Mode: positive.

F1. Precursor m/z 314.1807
MZ = 57.034 rel_int = 0.266 annotation = C3H5O+, MZ = 67.054 rel_int = 0.427 annotation = C5H7+, MZ = 70.065 rel_int = 0.057 annotation = C4H8N+, MZ = 85.028 rel_int = 0.234 annotation = C4H5O2+, MZ = 85.065 rel_int = 0.136 annotation = C5H9O+, MZ = 95.049 rel_int = 0.053 annotation = C6H7O+, MZ = 103.039 rel_int = 1.000 annotation = C4H7O3+, MZ = 113.060 rel_int = 0.153 annotation = C6H9O2+, MZ = 187.096 rel_int = 0.943 annotation = C9H15O4+, MZ = 205.107 rel_int = 0.188 annotation = C9H17O5+
-> Best ion formula, uncertain: C12H28NO8+. This ion alone may not settle the call. Elutes at 3.0 min.

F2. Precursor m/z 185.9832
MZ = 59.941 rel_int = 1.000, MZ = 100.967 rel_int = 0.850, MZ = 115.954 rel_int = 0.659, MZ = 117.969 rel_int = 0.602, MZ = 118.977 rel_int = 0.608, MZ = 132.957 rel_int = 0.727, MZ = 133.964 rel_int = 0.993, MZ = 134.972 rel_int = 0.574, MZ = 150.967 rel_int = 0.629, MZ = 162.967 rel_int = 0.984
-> Likely inorganic or metal-containing ion. Elutes at 2.5 min.

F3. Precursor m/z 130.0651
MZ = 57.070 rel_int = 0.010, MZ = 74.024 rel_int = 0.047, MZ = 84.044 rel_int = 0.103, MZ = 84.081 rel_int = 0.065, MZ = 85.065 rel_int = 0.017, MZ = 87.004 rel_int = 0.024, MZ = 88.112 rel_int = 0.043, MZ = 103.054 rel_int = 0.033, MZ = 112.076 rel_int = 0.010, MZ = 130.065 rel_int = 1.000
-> Best ion formula, uncertain: C9H8N+. The call may need more than this one scan. Elutes at 2.9 min.

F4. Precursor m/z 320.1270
MZ = 56.050 rel_int = 0.189 annotation = C3H6N+, MZ = 61.011 rel_int = 0.126 annotation = C2H5S+, MZ = 84.044 rel_int = 0.560 annotation = C4H6NO+, MZ = 85.028 rel_int = 0.070 annotation = C4H5O2+, MZ = 98.060 rel_int = 0.101 annotation = C5H8NO+, MZ = 101.071 rel_int = 0.086 annotation = C4H9N2O+, MZ = 104.053 rel_int = 0.367 annotation = C4H10NS+, MZ = 130.050 rel_int = 0.837 annotation = C5H8NO3+, MZ = 146.063 rel_int = 0.187 annotation = C6H12NOS+, MZ = 147.076 rel_int = 1.000 annotation = C5H11N2O3+
-> [M+H]+ of C12H21N3O5S; probably N-acetyl-methionyl-glutamine, CSCCC(NC(C)=O)C(=O)NC(CCC(N)=O)C(=O)O or a near isomer. Class: Carboxylic acids and derivatives. Elutes at 2.9 min.
Candidates for C12H21N3O5S [M+H]+, with the chance of each: N-acetyl-methionyl-glutamine, CSCCC(NC(C)=O)C(=O)NC(CCC(N)=O)C(=O)O 0.76 | not listed 0.24

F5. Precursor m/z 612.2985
MZ = 70.065 rel_int = 1.000 annotation = C4H8N+, MZ = 127.086 rel_int = 0.148 annotation = C6H11N2O+, MZ = 155.081 rel_int = 0.198 annotation = C7H11N2O2+, MZ = 171.113 rel_int = 0.072 annotation = C8H15N2O2+, MZ = 181.097 rel_int = 0.059 annotation = C9H13N2O2+, MZ = 185.092 rel_int = 0.046 annotation = C8H13N2O3+, MZ = 260.124 rel_int = 0.113 annotation = C10H18N3O5+, MZ = 335.171 rel_int = 0.045, MZ = 353.182 rel_int = 0.045, MZ = 612.297 rel_int = 0.439 annotation = C26H42N7O10+ (precursor)
-> C26H42N7O10+; most likely C26H41N7O10 as [M+H]+. No structure assigned. Class: Polypeptides. Elutes at 3.0 min.

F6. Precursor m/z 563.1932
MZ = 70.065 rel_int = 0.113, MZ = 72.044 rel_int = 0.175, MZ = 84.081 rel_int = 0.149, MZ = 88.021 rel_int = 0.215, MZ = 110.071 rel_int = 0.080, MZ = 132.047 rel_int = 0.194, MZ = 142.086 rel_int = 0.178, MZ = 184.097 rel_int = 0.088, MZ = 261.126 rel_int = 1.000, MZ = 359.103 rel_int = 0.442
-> Low-mass fragments fit 142.086 C7H12NO2+, 110.071 C5H8N3+, 84.081 C5H10N+, 72.044 C3H6NO+, 70.065 C4H8N+. Elutes at 2.9 min.

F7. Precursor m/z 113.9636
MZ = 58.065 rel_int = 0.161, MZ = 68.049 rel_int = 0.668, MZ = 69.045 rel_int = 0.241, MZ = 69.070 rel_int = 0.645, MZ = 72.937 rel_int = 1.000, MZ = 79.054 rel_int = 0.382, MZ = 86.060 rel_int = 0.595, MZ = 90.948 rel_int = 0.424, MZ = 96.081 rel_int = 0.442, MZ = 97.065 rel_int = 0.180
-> Likely iron adduct ion: FeC2H4NO+. Elutes at 2.5 min.

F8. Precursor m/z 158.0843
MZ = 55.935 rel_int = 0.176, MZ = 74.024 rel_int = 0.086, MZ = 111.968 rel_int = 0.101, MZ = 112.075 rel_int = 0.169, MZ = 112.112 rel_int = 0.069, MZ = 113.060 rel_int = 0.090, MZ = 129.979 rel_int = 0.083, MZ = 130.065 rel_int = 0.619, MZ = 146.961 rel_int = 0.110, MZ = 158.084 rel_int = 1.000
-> Low-mass fragments fit 130.065 C9H8N+. Possible markers: 130.065 (indole methylene). Elutes at 2.7 min.

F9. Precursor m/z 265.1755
MZ = 81.045 rel_int = 0.060 annotation = C4H5N2+, MZ = 90.055 rel_int = 0.594 annotation = C3H8NO2+, MZ = 97.989 rel_int = 0.067, MZ = 98.024 rel_int = 0.086 annotation = C4H4NO2+, MZ = 122.071 rel_int = 0.543, MZ = 124.076 rel_int = 0.073, MZ = 144.048 rel_int = 0.125, MZ = 184.096 rel_int = 0.086 annotation = C9H14NO3+ loss of C2H11NO2, MZ = 202.107 rel_int = 0.196 annotation = C9H16NO4+ loss of C2H9NO, MZ = 220.118 rel_int = 1.000 annotation = C9H18NO5+ loss of C2H7N
-> C11H25N2O5+; most likely C11H21NO5 as [M+NH4]+. No structure assigned. Class: Carboxylic acids and derivatives. Elutes at 2.5 min.
Candidates for C11H21NO5 [M+NH4]+, with the chance of each: CCOC(=O)CCNC(=O)C(O)C(C)(C)CO 0.18 | CCOCC(C)(C)C(O)C(=O)NCCC(=O)O 0.04 | not listed 0.78

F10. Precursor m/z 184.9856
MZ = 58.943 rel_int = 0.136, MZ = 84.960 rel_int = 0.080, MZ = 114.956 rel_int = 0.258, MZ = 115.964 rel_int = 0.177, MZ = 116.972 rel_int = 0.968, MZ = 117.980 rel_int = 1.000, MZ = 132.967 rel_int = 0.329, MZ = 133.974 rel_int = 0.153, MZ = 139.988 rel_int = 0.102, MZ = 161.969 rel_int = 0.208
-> Likely inorganic or metal-containing ion. Elutes at 2.8 min.

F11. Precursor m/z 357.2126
MZ = 70.065 rel_int = 1.000 annotation = C4H8N+, MZ = 84.044 rel_int = 0.064 annotation = C4H6NO+, MZ = 84.081 rel_int = 0.069 annotation = C5H10N+, MZ = 86.096 rel_int = 0.138 annotation = C5H12N+, MZ = 130.050 rel_int = 0.140 annotation = C5H8NO3+, MZ = 147.076 rel_int = 0.298 annotation = C5H11N2O3+, MZ = 183.149 rel_int = 0.060 annotation = C10H19N2O+, MZ = 211.144 rel_int = 0.115 annotation = C11H19N2O2+, MZ = 244.129 rel_int = 0.532 annotation = C10H18N3O4+, MZ = 357.213 rel_int = 0.297 annotation = C16H29N4O5+ (precursor)
-> [M+H]+ of C16H28N4O5; a weak lead is Ile-Pro-Gln, CCC(C)C(N)C(=O)N1CCCC1C(=O)NC(CCC(N)=O)C(=O)O or something close to it. Elutes at 3.0 min.
Candidates for C16H28N4O5 [M+H]+, with the chance of each: Leu-Pro-Gln, CC(C)CC(N)C(=O)N1CCCC1C(=O)NC(CCC(N)=O)C(=O)O 0.24 | Ile-Pro-Gln, CCC(C)C(N)C(=O)N1CCCC1C(=O)NC(CCC(N)=O)C(=O)O 0.15 | not listed 0.61

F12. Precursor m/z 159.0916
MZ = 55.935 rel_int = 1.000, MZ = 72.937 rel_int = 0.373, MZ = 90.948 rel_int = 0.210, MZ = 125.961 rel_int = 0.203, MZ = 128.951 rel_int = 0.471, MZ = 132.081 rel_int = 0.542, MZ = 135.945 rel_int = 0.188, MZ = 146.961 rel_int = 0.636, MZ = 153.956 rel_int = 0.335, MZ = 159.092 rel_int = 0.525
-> Likely inorganic or metal-containing ion. Elutes at 2.6 min.

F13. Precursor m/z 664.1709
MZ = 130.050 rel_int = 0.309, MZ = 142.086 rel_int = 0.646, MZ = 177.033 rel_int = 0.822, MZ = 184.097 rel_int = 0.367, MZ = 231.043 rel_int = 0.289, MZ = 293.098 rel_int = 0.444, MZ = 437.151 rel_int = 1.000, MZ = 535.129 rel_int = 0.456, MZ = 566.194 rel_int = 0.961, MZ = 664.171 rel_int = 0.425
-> Precursor loses H3PO4 to 566.194, C5H7NO3 to 535.129. Low-mass fragments fit 142.086 C7H12NO2+, 130.050 C5H8NO3+. Elutes at 2.9 min.

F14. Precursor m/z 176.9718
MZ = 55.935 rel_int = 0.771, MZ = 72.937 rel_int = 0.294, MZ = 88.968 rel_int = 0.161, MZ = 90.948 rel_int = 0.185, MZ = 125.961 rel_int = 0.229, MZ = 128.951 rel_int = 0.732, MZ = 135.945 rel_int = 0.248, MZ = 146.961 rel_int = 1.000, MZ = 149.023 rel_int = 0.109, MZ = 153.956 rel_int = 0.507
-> Likely inorganic or metal-containing ion. Elutes at 2.6 min.

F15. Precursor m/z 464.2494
MZ = 70.065 rel_int = 1.000 annotation = C4H8N+, MZ = 84.081 rel_int = 0.088 annotation = C5H10N+, MZ = 126.055 rel_int = 0.090 annotation = C6H8NO2+, MZ = 127.086 rel_int = 0.494 annotation = C6H11N2O+, MZ = 155.081 rel_int = 0.393 annotation = C7H11N2O2+, MZ = 213.123 rel_int = 0.239 annotation = C10H17N2O3+, MZ = 252.135 rel_int = 0.211 annotation = C12H18N3O3+, MZ = 310.176 rel_int = 0.378 annotation = C15H24N3O4+, MZ = 349.185 rel_int = 0.074 annotation = C17H25N4O4+, MZ = 464.254 rel_int = 0.175 annotation = C22H34N5O6+ (precursor)
-> [M+H]+ of C22H33N5O6; probably NCC(=O)N1CCCC1C(=O)N1CCCC1C(=O)N1CCCC1C(=O)N1CCCC1C(=O)O or a near isomer. Class: Polypeptides. Elutes at 3.0 min.
Candidates for C22H33N5O6 [M+H]+, with the chance of each: NCC(=O)N1CCCC1C(=O)N1CCCC1C(=O)N1CCCC1C(=O)N1CCCC1C(=O)O 0.74 | not listed 0.26

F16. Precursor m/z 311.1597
MZ = 60.045 rel_int = 0.065 annotation = C2H6NO+, MZ = 84.081 rel_int = 0.507 annotation = C5H10N+, MZ = 85.065 rel_int = 0.045 annotation = C5H9O+, MZ = 86.096 rel_int = 0.100 annotation = C5H12N+, MZ = 110.071 rel_int = 0.053, MZ = 125.047 rel_int = 0.080 annotation = C6H7NO2+•, MZ = 130.087 rel_int = 0.112 annotation = C6H12NO2+, MZ = 140.070 rel_int = 0.294 annotation = C7H10NO2+, MZ = 156.077 rel_int = 0.050, MZ = 311.160 rel_int = 1.000 annotation = C15H23N2O5+ (precursor)
-> C15H23N2O5+; most likely C15H22N2O5 as [M+H]+. No structure assigned. Class: Carboxylic acids and derivatives. Elutes at 3.2 min.

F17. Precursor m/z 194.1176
MZ = 58.065 rel_int = 0.204 annotation = C3H8N+, MZ = 82.933 rel_int = 0.037, MZ = 107.049 rel_int = 0.180 annotation = C7H7O+ loss of C4H9NO, MZ = 120.081 rel_int = 0.046 annotation = C8H10N+ loss of C3H6O2, MZ = 124.042 rel_int = 0.121, MZ = 135.044 rel_int = 0.974 annotation = C8H7O2+ loss of C3H9N, MZ = 149.059 rel_int = 0.037, MZ = 165.064 rel_int = 0.208, MZ = 170.972 rel_int = 0.068, MZ = 194.117 rel_int = 1.000 annotation = C11H16NO2+ (precursor)
-> [M]+ of C11H16NO2; best candidate, uncertain: (4-carboxyphenyl)methyl-trimethylazanium, C[N+](C)(C)Cc1ccc(C(=O)O)cc1. Elutes at 2.9 min.
Candidates for C11H16NO2 [M]+, with the chance of each: (4-carboxyphenyl)methyl-trimethylazanium, C[N+](C)(C)Cc1ccc(C(=O)O)cc1 0.54 | (3-carboxyphenyl)methyl-trimethylazanium, C[N+](C)(C)Cc1cccc(C(=O)O)c1 0.06 | not listed 0.40

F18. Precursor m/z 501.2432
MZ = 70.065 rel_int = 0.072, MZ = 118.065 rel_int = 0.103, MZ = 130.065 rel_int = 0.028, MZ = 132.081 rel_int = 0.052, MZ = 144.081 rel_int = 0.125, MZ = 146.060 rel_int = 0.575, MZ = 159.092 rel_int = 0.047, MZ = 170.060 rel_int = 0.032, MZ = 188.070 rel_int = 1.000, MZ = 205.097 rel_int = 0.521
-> Candidate ion formulas, none certain: C23H37N2O10+, score 0.61. Assuming C23H37N2O10+: fragments: 205.097 C11H13N2O2+, 188.070 C11H10NO2+, 159.092 C10H11N2+, 146.060 C9H8NO+, 144.081 C10H10N+, 132.081 C9H10N+, 118.065 C8H8N+, 70.065 C4H8N+. Elutes at 2.9 min.

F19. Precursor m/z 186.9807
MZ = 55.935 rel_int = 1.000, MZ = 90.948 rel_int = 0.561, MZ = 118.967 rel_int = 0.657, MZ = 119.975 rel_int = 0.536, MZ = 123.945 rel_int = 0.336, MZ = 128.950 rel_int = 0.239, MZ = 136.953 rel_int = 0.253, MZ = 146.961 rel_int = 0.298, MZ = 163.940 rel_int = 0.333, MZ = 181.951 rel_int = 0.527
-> Likely inorganic or metal-containing ion. Elutes at 2.5 min.

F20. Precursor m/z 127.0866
MZ = 56.050 rel_int = 0.146 annotation = C3H6N+ loss of C3H5NO, MZ = 81.034 rel_int = 0.071 annotation = C5H5O+ loss of CH6N2, MZ = 81.070 rel_int = 0.218, MZ = 82.065 rel_int = 0.080 annotation = C5H8N+ loss of CH3NO, MZ = 84.081 rel_int = 1.000 annotation = C5H10N+ loss of HNCO, MZ = 99.092 rel_int = 0.057 annotation = C5H11N2+ loss of CO, MZ = 109.028 rel_int = 0.084, MZ = 109.048 rel_int = 0.075, MZ = 109.065 rel_int = 0.088, MZ = 127.087 rel_int = 0.745 annotation = C6H11N2O+ (precursor)
-> C6H11N2O+; most likely C6H10N2O as [M+H]+. No structure assigned. Elutes at 2.4 min.
Candidates for C6H10N2O [M+H]+, with the chance of each: C=CC1NC(=O)NC1C (in silico) 0.11 | 5,6-dimethyl-3,4-dihydro-1H-pyrimidin-2-one, CC1=C(C)NC(=O)NC1 0.07 | 4-ethyl-5,6-dihydro-1H-pyrimidin-2-one, CCC1=NC(=O)NCC1 0.05 | 3,3a,4,5,6,6a-hexahydro-1H-cyclopenta[d]imidazol-2-one, O=C1NC2CCCC2N1 0.05 | not listed 0.72

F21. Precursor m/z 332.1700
MZ = 69.033 rel_int = 0.250 annotation = C4H5O+, MZ = 85.028 rel_int = 0.390 annotation = C4H5O2+, MZ = 111.044 rel_int = 0.348 annotation = C6H7O2+, MZ = 121.101 rel_int = 0.151 annotation = C9H13+, MZ = 129.054 rel_int = 0.483 annotation = C6H9O3+, MZ = 139.112 rel_int = 0.166 annotation = C9H15O+, MZ = 203.127 rel_int = 0.287 annotation = C10H19O4+, MZ = 213.076 rel_int = 0.356 annotation = C10H13O5+, MZ = 259.190 rel_int = 0.191, MZ = 332.170 rel_int = 1.000 annotation = C15H26NO7+ (precursor)
-> A weak lead: CAR 8:2;O3, C15H25NO7, [M+H]+. Elutes at 3.0 min.

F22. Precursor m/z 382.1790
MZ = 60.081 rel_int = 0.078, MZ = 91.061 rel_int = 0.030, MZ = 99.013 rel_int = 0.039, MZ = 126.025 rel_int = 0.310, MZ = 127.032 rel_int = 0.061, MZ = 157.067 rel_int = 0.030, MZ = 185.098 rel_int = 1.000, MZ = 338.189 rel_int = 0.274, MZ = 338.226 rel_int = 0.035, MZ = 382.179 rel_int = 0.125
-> Likely metal adduct ion. Elutes at 2.9 min.

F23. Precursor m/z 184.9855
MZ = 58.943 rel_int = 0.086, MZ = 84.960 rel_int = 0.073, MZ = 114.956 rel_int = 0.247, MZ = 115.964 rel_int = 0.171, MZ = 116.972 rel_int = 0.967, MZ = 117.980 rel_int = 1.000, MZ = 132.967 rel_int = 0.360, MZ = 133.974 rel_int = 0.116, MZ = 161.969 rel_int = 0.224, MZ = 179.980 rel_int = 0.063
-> Likely inorganic or metal-containing ion. Elutes at 2.4 min.

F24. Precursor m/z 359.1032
MZ = 72.044 rel_int = 0.225 annotation = C3H6NO+, MZ = 88.021 rel_int = 0.210 annotation = C3H6NS+, MZ = 99.055 rel_int = 0.082 annotation = C4H7N2O+, MZ = 132.048 rel_int = 0.176 annotation = C5H10NOS+, MZ = 142.086 rel_int = 0.142 annotation = C7H12NO2+, MZ = 159.059 rel_int = 0.076 annotation = C6H11N2OS+, MZ = 184.096 rel_int = 0.067 annotation = C9H14NO3+, MZ = 243.116 rel_int = 0.057, MZ = 261.126 rel_int = 1.000 annotation = C11H21N2O3S+ loss of H3PO4, MZ = 359.104 rel_int = 0.063 annotation = C11H24N2O7PS+ (precursor)
-> Likely Phosphopantetheine, CC(C)(COP(=O)(O)O)C(O)C(=O)NCCC(=O)NCCS (C11H23N2O7PS, [M+H]+). Class: Organic phosphoric acids and derivatives. Elutes at 2.7 min.
Candidates for C11H23N2O7PS [M+H]+, with the chance of each: Phosphopantetheine, CC(C)(COP(=O)(O)O)C(O)C(=O)NCCC(=O)NCCS 0.80 | not listed 0.20

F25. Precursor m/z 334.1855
MZ = 60.081 rel_int = 0.144 annotation = C3H10N+, MZ = 70.065 rel_int = 0.057 annotation = C4H8N+, MZ = 81.070 rel_int = 0.112 annotation = C6H9+, MZ = 85.028 rel_int = 1.000 annotation = C4H5O2+, MZ = 93.070 rel_int = 0.057 annotation = C7H9+, MZ = 109.065 rel_int = 0.148 annotation = C7H9O+, MZ = 130.957 rel_int = 0.049, MZ = 137.059 rel_int = 0.338 annotation = C8H9O2+, MZ = 260.195 rel_int = 0.056, MZ = 334.185 rel_int = 0.672 annotation = C15H28NO7+ (precursor)
-> A weak lead: CAR 8:1;O3, C15H27NO7, [M+H]+. Elutes at 2.2 min.

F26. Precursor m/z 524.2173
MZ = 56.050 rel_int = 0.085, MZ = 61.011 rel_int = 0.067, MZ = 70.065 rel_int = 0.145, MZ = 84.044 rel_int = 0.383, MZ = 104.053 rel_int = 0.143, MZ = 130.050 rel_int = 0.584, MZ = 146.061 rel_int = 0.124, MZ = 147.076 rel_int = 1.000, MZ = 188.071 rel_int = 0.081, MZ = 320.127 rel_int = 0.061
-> Low-mass fragments fit 147.076 C5H11N2O3+, 130.050 C5H8NO3+, 84.044 C4H6NO+, 70.065 C4H8N+, 56.050 C3H6N+. Possible markers: 84.044 (glutamate or glutamine fragment). Elutes at 2.9 min.

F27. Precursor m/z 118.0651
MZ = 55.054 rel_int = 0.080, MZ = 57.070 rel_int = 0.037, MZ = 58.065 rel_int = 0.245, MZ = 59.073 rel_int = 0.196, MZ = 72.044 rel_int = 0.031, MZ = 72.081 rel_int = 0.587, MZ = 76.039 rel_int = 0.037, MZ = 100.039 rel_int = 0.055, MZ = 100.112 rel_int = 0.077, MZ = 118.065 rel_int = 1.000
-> Composition C8H8N+; not identified further. Elutes at 2.9 min.

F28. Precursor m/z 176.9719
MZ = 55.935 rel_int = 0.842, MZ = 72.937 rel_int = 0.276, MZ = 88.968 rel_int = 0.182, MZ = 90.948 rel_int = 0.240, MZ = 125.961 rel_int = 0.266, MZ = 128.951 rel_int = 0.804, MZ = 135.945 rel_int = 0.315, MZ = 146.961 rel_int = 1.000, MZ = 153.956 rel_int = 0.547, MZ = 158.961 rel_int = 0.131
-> Likely inorganic or metal-containing ion. Elutes at 2.1 min.

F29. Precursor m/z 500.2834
MZ = 60.044 rel_int = 0.075 annotation = C2H6NO+, MZ = 70.065 rel_int = 1.000 annotation = C4H8N+, MZ = 84.080 rel_int = 0.089 annotation = C5H10N+, MZ = 112.051 rel_int = 0.090 annotation = C4H6N3O+, MZ = 112.087 rel_int = 0.179 annotation = C5H10N3+, MZ = 115.086 rel_int = 0.116 annotation = C5H11N2O+, MZ = 136.062 rel_int = 0.073 annotation = C5H6N5+, MZ = 215.139 rel_int = 0.126 annotation = C10H19N2O3+, MZ = 286.150 rel_int = 0.076 annotation = C11H20N5O4+, MZ = 500.282 rel_int = 0.653 annotation = C21H38N7O7+ (precursor)
-> C21H38N7O7+; most likely C21H37N7O7 as [M+H]+. No structure assigned. This scan alone may not settle the call. Elutes at 3.1 min.

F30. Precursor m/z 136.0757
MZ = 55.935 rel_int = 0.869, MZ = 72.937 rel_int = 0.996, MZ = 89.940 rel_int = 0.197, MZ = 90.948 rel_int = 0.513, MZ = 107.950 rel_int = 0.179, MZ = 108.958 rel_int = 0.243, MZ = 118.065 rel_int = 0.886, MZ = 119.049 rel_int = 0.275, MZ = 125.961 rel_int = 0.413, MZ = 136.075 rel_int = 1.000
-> Composition C8H10NO+; not identified further. May be an in-source fragment. Elutes at 2.3 min.

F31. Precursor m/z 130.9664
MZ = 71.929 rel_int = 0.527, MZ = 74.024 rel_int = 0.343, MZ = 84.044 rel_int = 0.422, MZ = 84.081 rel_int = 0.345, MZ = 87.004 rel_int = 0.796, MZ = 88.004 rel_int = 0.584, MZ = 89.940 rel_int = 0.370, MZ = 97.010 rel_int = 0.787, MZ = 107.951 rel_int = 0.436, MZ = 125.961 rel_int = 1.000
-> Likely iron adduct ion: FeC2H5NO2+. Elutes at 2.5 min.

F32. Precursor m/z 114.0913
MZ = 68.050 rel_int = 0.079 annotation = C4H6N+ loss of C2H6O, MZ = 69.070 rel_int = 0.085 annotation = C5H9+ loss of CH3NO, MZ = 72.044 rel_int = 0.028 annotation = C3H6NO+ loss of C3H6, MZ = 72.937 rel_int = 0.169, MZ = 79.054 rel_int = 0.068 annotation = C6H7+ loss of H2O + NH3, MZ = 86.060 rel_int = 0.065 annotation = C4H8NO+ loss of C2H4, MZ = 90.948 rel_int = 0.069, MZ = 96.081 rel_int = 0.049 annotation = C6H10N+ loss of H2O, MZ = 108.958 rel_int = 0.026, MZ = 114.091 rel_int = 1.000 annotation = C6H12NO+ (precursor)
-> C6H12NO+; most likely C6H11NO as [M+H]+. No structure assigned. Elutes at 2.5 min.
Candidates for C6H11NO [M+H]+, with the chance of each: Caprolactam, OC1=NCCCCC1 0.43 | cyclopentanecarboxamide, NC(=O)C1CCCC1 0.03 | 2-hydroxyhexanenitrile, CCCCC(O)C#N 0.03 | not listed 0.51

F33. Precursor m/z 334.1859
MZ = 60.045 rel_int = 0.205 annotation = C2H6NO+, MZ = 85.028 rel_int = 1.000 annotation = C4H5O2+, MZ = 86.096 rel_int = 0.235 annotation = C5H12N+, MZ = 109.065 rel_int = 0.188 annotation = C7H9O+, MZ = 115.050 rel_int = 0.128, MZ = 132.102 rel_int = 0.147 annotation = C6H14NO2+, MZ = 137.060 rel_int = 0.368 annotation = C8H9O2+, MZ = 157.061 rel_int = 0.194, MZ = 203.066 rel_int = 0.210, MZ = 334.185 rel_int = 1.000 annotation = C15H28NO7+ (precursor)
-> Probably CAR 8:1;O3, C15H27NO7, as [M+H]+. Elutes at 2.8 min.

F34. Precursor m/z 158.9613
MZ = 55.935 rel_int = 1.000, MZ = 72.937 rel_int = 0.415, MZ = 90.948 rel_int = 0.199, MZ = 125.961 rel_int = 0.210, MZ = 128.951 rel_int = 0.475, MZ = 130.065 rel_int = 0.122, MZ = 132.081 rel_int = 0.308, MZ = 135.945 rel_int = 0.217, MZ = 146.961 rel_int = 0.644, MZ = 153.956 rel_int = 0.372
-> Likely inorganic or metal-containing ion. Elutes at 2.6 min.

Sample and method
Organism or sample type: Mus musculus
Acquired on: Q Exactive
Study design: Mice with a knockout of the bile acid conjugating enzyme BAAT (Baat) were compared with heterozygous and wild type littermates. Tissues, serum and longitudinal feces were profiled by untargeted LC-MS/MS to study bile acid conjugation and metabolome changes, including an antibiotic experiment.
Genotype: wild type
Extract: 70% methanol
Material: liver
Title: BAAT knockout mouse metabolome
